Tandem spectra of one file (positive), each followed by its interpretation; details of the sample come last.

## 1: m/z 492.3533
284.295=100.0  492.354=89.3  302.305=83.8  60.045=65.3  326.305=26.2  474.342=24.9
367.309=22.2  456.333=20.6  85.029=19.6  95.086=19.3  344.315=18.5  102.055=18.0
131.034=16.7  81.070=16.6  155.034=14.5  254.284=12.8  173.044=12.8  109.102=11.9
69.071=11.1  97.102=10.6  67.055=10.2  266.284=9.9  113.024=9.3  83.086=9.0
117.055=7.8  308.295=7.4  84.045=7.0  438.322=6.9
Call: Ion C25H50NO8+, likely [M+H]+ of C25H49NO8; structure open. Confidence 0.84. Observed at 9.8 min.
Annotated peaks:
  60.045 = C2H6NO+
  67.055 = C5H7+
  69.071 = C5H9+
  81.070 = C6H9+
  83.086 = C6H11+
  84.045 = C4H6NO+
  85.029 = C4H5O2+
  95.086 = C7H11+
  97.102 = C7H13+
  102.055 = C4H8NO2+
  109.102 = C8H13+
  113.024 = C5H5O3+
  117.055 = C5H9O3+
  131.034 = C5H7O4+
  155.034 = C7H7O4+
  173.044 = C7H9O5+
  254.284 = C17H36N+
  266.284 = C18H36N+
  284.295 = C18H38NO+
  302.305 = C18H40NO2+
  308.295 = C20H38NO+
  326.305 = C20H40NO2+
  438.322 = C25H44NO5+ loss of 3 H2O
  456.333 = C25H46NO6+ loss of 2 H2O
  492.354 = C25H50NO8+ precursor

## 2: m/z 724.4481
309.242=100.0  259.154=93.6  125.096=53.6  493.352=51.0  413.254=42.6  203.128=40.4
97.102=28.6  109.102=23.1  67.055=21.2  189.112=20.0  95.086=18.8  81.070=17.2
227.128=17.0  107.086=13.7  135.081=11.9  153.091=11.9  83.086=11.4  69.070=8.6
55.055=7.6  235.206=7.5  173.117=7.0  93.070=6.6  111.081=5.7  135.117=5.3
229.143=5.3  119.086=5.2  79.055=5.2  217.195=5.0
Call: Best ion formula, uncertain: C32H70NO14S+. A better scan would help confirm this. Confidence 0.58. Observed at 10.1 min.
Chance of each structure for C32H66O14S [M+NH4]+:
  CCCCCCCCCCCCOCCOCCOCCOCCOCCOCCOCCOCCOCCOCCOS(=O)(=O)O 35%
  other 65%
Annotated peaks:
  55.055 = C4H7+
  67.055 = C5H7+
  69.070 = C5H9+
  79.055 = C6H7+
  81.070 = C6H9+
  83.086 = C6H11+
  93.070 = C7H9+
  95.086 = C7H11+
  97.102 = C7H13+
  107.086 = C8H11+
  109.102 = C8H13+
  111.081 = C7H11O+
  119.086 = C9H11+
  125.096 = C8H13O+
  135.081 = C9H11O+
  135.117 = C10H15+
  153.091 = C9H13O2+
  173.117 = C9H17O3+
  189.112 = C9H17O4+
  203.128 = C10H19O4+
  217.195 = C16H25+
  227.128 = C12H19O4+
  235.206 = C16H27O+
  259.154 = C13H23O5+
  309.242 = C19H33O3+

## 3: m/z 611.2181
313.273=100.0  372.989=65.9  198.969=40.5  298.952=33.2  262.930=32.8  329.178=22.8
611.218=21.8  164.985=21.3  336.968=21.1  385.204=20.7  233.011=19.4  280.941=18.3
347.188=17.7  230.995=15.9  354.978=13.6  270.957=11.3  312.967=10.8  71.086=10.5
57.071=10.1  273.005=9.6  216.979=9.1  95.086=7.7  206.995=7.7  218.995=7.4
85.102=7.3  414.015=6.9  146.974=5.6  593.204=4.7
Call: Small ions: 95.086 C7H11+, 85.102 C6H13+, 71.086 C5H11+. Observed at 10.0 min.

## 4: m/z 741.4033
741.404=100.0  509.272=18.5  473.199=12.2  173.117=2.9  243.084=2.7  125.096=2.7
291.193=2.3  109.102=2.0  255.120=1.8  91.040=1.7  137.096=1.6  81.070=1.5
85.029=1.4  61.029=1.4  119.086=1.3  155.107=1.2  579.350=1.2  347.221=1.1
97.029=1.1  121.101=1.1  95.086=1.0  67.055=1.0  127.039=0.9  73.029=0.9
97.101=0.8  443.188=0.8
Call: Small ions: 173.117 C9H17O3+, 155.107 C9H15O2+, 137.096 C9H13O+, 127.039 C6H7O3+, 125.096 C8H13O+, 121.101 C9H13+, 119.086 C9H11+, 109.102 C8H13+, 97.029 C5H5O2+, 95.086 C7H11+, 91.040 C3H7O3+, 85.029 C4H5O2+, 81.070 C6H9+. Observed at 9.7 min.

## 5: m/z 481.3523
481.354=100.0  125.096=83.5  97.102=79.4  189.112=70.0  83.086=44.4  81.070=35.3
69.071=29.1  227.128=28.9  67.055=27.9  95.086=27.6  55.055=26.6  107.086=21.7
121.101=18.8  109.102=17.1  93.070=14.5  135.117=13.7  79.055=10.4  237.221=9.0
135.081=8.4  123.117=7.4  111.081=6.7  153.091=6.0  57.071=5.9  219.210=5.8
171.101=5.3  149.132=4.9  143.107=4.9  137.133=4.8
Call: Best ion formula, uncertain: C28H49O6+. Confidence 0.81. Observed at 10.1 min.
Annotated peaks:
  55.055 = C4H7+
  57.071 = C4H9+
  67.055 = C5H7+
  69.071 = C5H9+
  79.055 = C6H7+
  81.070 = C6H9+
  83.086 = C6H11+
  93.070 = C7H9+
  95.086 = C7H11+
  97.102 = C7H13+
  107.086 = C8H11+
  109.102 = C8H13+
  111.081 = C7H11O+
  121.101 = C9H13+
  123.117 = C9H15+
  125.096 = C8H13O+
  135.081 = C9H11O+
  135.117 = C10H15+
  137.133 = C10H17+
  143.107 = C8H15O2+
  149.132 = C11H17+
  153.091 = C9H13O2+
  171.101 = C9H15O3+
  189.112 = C9H17O4+
  227.128 = C12H19O4+
  237.221 = C16H29O+
  481.354 = C28H49O6+ precursor

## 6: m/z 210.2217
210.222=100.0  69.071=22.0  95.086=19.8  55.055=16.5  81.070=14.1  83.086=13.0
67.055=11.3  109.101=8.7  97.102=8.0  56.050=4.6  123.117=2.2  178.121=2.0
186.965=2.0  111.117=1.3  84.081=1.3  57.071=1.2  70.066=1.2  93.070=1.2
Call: Ion C14H28N+, likely [M+H]+ of C14H27N; structure open. Confidence 0.79. Observed at 10.0 min.
Chance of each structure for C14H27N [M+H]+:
  C=CCCCCCCC=CCCCCN (in silico) 12%
  other 88%
Annotated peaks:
  55.055 = C4H7+
  56.050 = C3H6N+
  57.071 = C4H9+
  67.055 = C5H7+
  69.071 = C5H9+
  70.066 = C4H8N+
  81.070 = C6H9+
  83.086 = C6H11+
  84.081 = C5H10N+
  93.070 = C7H9+
  95.086 = C7H11+
  97.102 = C7H13+
  109.101 = C8H13+
  111.117 = C8H15+ loss of C6H13N
  123.117 = C9H15+ loss of C5H13N
  210.222 = C14H28N+ precursor

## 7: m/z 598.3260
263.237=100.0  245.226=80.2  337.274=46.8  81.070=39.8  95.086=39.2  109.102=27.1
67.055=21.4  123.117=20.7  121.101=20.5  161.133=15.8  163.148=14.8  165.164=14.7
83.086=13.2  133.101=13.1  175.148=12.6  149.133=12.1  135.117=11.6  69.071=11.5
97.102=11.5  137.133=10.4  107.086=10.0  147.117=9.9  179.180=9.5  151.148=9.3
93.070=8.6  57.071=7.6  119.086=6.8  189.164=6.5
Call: Tentatively the lipid SQMG 18:2 (C27H48O11S, [M+NH4]+). Confidence 0.57. Observed at 9.9 min.
Annotated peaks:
  57.071 = C4H9+
  67.055 = C5H7+
  69.071 = C5H9+
  81.070 = C6H9+
  83.086 = C6H11+
  93.070 = C7H9+
  95.086 = C7H11+
  97.102 = C7H13+
  107.086 = C8H11+
  109.102 = C8H13+
  119.086 = C9H11+
  121.101 = C9H13+
  123.117 = C9H15+
  133.101 = C10H13+
  135.117 = C10H15+
  137.133 = C10H17+
  147.117 = C11H15+
  149.133 = C11H17+
  151.148 = C11H19+
  161.133 = C12H17+
  163.148 = C12H19+
  165.164 = C12H21+
  175.148 = C13H19+
  179.180 = C13H23+
  189.164 = C14H21+
  245.226 = C18H29+
  263.237 = C18H31O+
  337.274 = C21H37O3+

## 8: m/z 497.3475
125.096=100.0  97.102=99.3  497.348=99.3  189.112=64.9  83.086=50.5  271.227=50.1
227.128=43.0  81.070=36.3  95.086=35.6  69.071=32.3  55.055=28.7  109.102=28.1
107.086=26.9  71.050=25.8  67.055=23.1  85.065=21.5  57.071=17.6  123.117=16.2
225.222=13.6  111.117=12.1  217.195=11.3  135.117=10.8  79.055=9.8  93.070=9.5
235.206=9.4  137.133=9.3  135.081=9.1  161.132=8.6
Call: Best ion formula, uncertain: C28H49O7+. Another ion of the same compound would help confirm this. Confidence 0.64. Observed at 9.7 min.
Annotated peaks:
  55.055 = C4H7+
  57.071 = C4H9+
  67.055 = C5H7+
  69.071 = C5H9+
  71.050 = C4H7O+
  79.055 = C6H7+
  81.070 = C6H9+
  83.086 = C6H11+
  85.065 = C5H9O+
  93.070 = C7H9+
  95.086 = C7H11+
  97.102 = C7H13+
  107.086 = C8H11+
  109.102 = C8H13+
  111.117 = C8H15+
  123.117 = C9H15+
  125.096 = C8H13O+
  135.081 = C9H11O+
  135.117 = C10H15+
  137.133 = C10H17+
  161.132 = C12H17+
  189.112 = C9H17O4+
  217.195 = C16H25+
  225.222 = C15H29O+
  227.128 = C12H19O4+
  235.206 = C16H27O+
  271.227 = C16H31O3+
  497.348 = C28H49O7+ precursor

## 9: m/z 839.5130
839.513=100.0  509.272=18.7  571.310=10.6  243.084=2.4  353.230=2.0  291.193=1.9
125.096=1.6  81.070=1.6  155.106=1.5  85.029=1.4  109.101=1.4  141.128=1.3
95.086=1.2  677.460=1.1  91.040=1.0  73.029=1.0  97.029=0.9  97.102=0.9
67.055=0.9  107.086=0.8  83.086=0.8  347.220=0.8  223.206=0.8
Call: Small ions: 141.128 C9H17O+, 125.096 C8H13O+, 109.101 C8H13+, 95.086 C7H11+, 91.040 C3H7O3+, 85.029 C4H5O2+, 81.070 C6H9+. Observed at 10.0 min.

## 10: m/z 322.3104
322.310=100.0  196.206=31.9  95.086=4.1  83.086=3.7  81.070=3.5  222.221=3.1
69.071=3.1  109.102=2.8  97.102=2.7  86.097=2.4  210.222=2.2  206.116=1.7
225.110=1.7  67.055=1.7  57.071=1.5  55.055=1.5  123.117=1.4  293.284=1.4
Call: Best ion formula, uncertain: C21H40NO+. Confidence 0.79. Observed at 9.7 min.
Annotated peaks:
  55.055 = C4H7+
  57.071 = C4H9+
  67.055 = C5H7+
  69.071 = C5H9+
  81.070 = C6H9+
  83.086 = C6H11+
  86.097 = C5H12N+
  95.086 = C7H11+
  97.102 = C7H13+
  109.102 = C8H13+
  123.117 = C9H15+
  196.206 = C13H26N+
  210.222 = C14H28N+
  222.221 = C15H28N+
  293.284 = C20H37O+ loss of CH3N
  322.310 = C21H40NO+ precursor

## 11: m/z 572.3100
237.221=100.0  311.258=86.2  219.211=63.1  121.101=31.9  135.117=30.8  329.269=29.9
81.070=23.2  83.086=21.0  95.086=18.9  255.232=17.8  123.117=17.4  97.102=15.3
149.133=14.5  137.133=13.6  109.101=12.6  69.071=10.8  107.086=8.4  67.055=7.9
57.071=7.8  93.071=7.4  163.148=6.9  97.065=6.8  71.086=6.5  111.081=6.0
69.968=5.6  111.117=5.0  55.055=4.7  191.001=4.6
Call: Probably SQMG 16:1, C25H46O11S, as [M+NH4]+. Confidence 0.79. Observed at 9.6 min.
Annotated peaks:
  55.055 = C4H7+
  57.071 = C4H9+
  67.055 = C5H7+
  69.071 = C5H9+
  71.086 = C5H11+
  81.070 = C6H9+
  83.086 = C6H11+
  93.071 = C7H9+
  95.086 = C7H11+
  97.065 = C6H9O+
  97.102 = C7H13+
  107.086 = C8H11+
  109.101 = C8H13+
  111.081 = C7H11O+
  111.117 = C8H15+
  121.101 = C9H13+
  123.117 = C9H15+
  135.117 = C10H15+
  137.133 = C10H17+
  149.133 = C11H17+
  163.148 = C12H19+
  191.001 = C6H7O5S+
  219.211 = C16H27+
  237.221 = C16H29O+
  255.232 = C16H31O2+
  311.258 = C19H35O3+
  329.269 = C19H37O4+

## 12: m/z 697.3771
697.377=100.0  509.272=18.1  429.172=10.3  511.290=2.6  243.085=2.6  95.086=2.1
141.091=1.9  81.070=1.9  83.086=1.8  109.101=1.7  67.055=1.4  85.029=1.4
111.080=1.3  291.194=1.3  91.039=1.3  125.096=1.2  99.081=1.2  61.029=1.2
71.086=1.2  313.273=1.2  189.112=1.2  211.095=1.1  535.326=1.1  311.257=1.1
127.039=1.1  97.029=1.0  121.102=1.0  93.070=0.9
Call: Ion C34H58NaO13+, likely [M+Na]+ of C34H58O13; structure open. Confidence 0.71. Observed at 9.9 min.
Annotated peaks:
  61.029 = C2H5O2+
  67.055 = C5H7+
  71.086 = C5H11+
  81.070 = C6H9+
  83.086 = C6H11+
  85.029 = C4H5O2+
  91.039 = C3H7O3+
  93.070 = C7H9+
  95.086 = C7H11+
  97.029 = C5H5O2+
  99.081 = C6H11O+
  109.101 = C8H13+
  111.080 = C7H11O+
  121.102 = C9H13+
  125.096 = C8H13O+
  127.039 = C6H7O3+
  141.091 = C8H13O2+
  189.112 = C9H17O4+
  211.095 = C9H16NaO4+
  243.085 = C9H16NaO6+
  291.194 = C16H28NaO3+
  311.257 = C17H36NaO3+
  509.272 = C25H42NaO9+
  511.290 = C25H44NaO9+
  535.326 = C28H48NaO8+
  697.377 = C34H58NaO13+ precursor

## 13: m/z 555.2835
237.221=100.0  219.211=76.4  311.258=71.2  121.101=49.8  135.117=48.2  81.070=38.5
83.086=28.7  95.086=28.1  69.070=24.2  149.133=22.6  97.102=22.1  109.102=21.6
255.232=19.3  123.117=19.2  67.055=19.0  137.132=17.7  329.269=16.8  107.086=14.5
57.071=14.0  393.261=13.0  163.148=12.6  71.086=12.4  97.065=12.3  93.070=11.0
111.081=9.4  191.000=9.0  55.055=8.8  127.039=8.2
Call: Ion C25H47O11S+, likely [M+H]+ of C25H46O11S; structure open. Likely class: Glycerolipids. Confidence 0.87. Observed at 9.6 min.
Annotated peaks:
  55.055 = C4H7+
  57.071 = C4H9+
  67.055 = C5H7+
  69.070 = C5H9+
  71.086 = C5H11+
  81.070 = C6H9+
  83.086 = C6H11+
  93.070 = C7H9+
  95.086 = C7H11+
  97.065 = C6H9O+
  97.102 = C7H13+
  107.086 = C8H11+
  109.102 = C8H13+
  111.081 = C7H11O+
  121.101 = C9H13+
  123.117 = C9H15+
  127.039 = C6H7O3+
  135.117 = C10H15+
  137.132 = C10H17+
  149.133 = C11H17+
  163.148 = C12H19+
  219.211 = C16H27+
  237.221 = C16H29O+
  255.232 = C16H31O2+
  329.269 = C19H37O4+

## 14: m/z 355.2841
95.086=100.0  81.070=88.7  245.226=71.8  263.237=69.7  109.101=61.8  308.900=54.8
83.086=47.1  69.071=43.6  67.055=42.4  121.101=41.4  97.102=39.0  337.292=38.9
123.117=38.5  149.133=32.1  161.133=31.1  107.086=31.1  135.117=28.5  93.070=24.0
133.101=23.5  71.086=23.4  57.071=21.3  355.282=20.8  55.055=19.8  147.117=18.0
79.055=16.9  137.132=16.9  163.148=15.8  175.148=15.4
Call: Ion C21H39O4+, likely [M+H]+ of C21H38O4; structure open. Confidence 0.95. Observed at 9.8 min.
Annotated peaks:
  55.055 = C4H7+
  57.071 = C4H9+
  67.055 = C5H7+
  69.071 = C5H9+
  71.086 = C5H11+
  79.055 = C6H7+
  81.070 = C6H9+
  83.086 = C6H11+
  93.070 = C7H9+
  95.086 = C7H11+
  97.102 = C7H13+
  107.086 = C8H11+
  109.101 = C8H13+
  121.101 = C9H13+
  123.117 = C9H15+
  133.101 = C10H13+
  135.117 = C10H15+
  137.132 = C10H17+
  147.117 = C11H15+
  149.133 = C11H17+
  161.133 = C12H17+
  163.148 = C12H19+
  175.148 = C13H19+
  245.226 = C18H29+
  263.237 = C18H31O+ loss of C3H8O3
  355.282 = C21H39O4+ precursor

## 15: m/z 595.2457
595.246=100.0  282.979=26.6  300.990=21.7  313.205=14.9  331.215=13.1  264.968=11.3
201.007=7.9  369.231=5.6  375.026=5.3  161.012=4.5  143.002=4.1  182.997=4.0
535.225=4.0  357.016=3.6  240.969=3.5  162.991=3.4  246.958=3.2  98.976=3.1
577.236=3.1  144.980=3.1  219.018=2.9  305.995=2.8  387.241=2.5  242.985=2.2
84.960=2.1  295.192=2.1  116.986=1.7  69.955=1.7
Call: Precursor loses H2O to 577.236, C2H4O2 to 535.225. Observed at 10.0 min.

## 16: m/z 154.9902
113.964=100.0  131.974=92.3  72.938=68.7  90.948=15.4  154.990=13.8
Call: Reads as inorganic or metal-containing ion. Confidence 0.80. Observed at 9.8 min.

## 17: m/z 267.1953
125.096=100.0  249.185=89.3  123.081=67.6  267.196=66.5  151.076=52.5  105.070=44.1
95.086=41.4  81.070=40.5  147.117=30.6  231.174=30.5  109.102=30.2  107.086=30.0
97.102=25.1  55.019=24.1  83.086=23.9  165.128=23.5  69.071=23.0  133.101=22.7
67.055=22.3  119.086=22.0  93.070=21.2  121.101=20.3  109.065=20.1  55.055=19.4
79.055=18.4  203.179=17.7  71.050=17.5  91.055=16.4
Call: The ion is C16H27O3+. A better scan would help confirm this. Confidence 0.93. Observed at 9.9 min.
Annotated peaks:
  55.019 = C3H3O+
  55.055 = C4H7+
  67.055 = C5H7+
  69.071 = C5H9+
  71.050 = C4H7O+
  79.055 = C6H7+
  81.070 = C6H9+
  83.086 = C6H11+
  91.055 = C7H7+
  93.070 = C7H9+
  95.086 = C7H11+
  97.102 = C7H13+
  105.070 = C8H9+
  107.086 = C8H11+
  109.065 = C7H9O+
  109.102 = C8H13+
  119.086 = C9H11+
  121.101 = C9H13+
  123.081 = C8H11O+
  125.096 = C8H13O+
  133.101 = C10H13+
  147.117 = C11H15+
  151.076 = C9H11O2+
  165.128 = C11H17O+
  203.179 = C15H23+ loss of CH2O2 + H2O
  231.174 = C16H23O+ loss of 2 H2O
  249.185 = C16H25O2+ loss of H2O
  267.196 = C16H27O3+ precursor

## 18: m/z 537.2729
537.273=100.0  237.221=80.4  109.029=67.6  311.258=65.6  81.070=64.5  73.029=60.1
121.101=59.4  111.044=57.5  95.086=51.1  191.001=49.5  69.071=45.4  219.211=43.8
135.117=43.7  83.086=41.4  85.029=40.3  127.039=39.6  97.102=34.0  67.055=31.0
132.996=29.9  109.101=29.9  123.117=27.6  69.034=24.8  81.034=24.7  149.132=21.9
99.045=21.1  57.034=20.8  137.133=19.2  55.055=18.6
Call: Best ion formula, uncertain: C25H45O10S+. Another ion of the same compound would help confirm this. Confidence 0.88. Observed at 9.6 min.
Annotated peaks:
  55.055 = C4H7+
  57.034 = C3H5O+
  67.055 = C5H7+
  69.034 = C4H5O+
  69.071 = C5H9+
  73.029 = C3H5O2+
  81.034 = C5H5O+
  81.070 = C6H9+
  83.086 = C6H11+
  85.029 = C4H5O2+
  95.086 = C7H11+
  97.102 = C7H13+
  99.045 = C5H7O2+
  109.029 = C6H5O2+
  109.101 = C8H13+
  111.044 = C6H7O2+
  121.101 = C9H13+
  123.117 = C9H15+
  127.039 = C6H7O3+
  132.996 = C4H5O3S+
  135.117 = C10H15+
  137.133 = C10H17+
  149.132 = C11H17+
  191.001 = C6H7O5S+
  219.211 = C16H27+
  237.221 = C16H29O+
  537.273 = C25H45O10S+ precursor

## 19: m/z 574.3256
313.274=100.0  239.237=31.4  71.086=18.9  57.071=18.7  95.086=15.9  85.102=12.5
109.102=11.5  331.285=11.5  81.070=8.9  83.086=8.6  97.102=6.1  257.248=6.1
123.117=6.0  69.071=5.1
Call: Tentatively the lipid SQMG 16:0 (C25H48O11S, [M+NH4]+). Confidence 0.58. Observed at 10.1 min.
Annotated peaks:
  57.071 = C4H9+
  69.071 = C5H9+
  71.086 = C5H11+
  81.070 = C6H9+
  83.086 = C6H11+
  85.102 = C6H13+
  95.086 = C7H11+
  97.102 = C7H13+
  109.102 = C8H13+
  123.117 = C9H15+
  239.237 = C16H31O+
  257.248 = C16H33O2+
  313.274 = C19H37O3+
  331.285 = C19H39O4+

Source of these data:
Source given for the study: environmental samples
Preparation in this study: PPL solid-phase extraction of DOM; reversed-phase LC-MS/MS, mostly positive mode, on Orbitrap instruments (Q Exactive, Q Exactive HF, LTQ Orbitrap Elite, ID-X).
Material: algae extract
Extract: PPL solid-phase extraction
Method: laboratory 7
Study: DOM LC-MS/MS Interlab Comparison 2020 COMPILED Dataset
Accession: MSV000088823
